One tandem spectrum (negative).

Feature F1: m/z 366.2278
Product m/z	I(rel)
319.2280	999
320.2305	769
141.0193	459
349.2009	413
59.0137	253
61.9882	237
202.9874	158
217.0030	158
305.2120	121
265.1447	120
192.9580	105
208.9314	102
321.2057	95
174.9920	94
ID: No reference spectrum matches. Formula: undetermined. Losses from the precursor: NH3 to 349.2009. Fragments with one fitting formula: 141.0193 C6H5O4-, 59.0137 C2H3O2-. CE 27.5.

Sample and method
Source given for the study: Ardisia japonica
Acquired on: Q Exactive
Dataset: Reference metabolome of Ardisia japonica, several tissues, redundant spectra removed
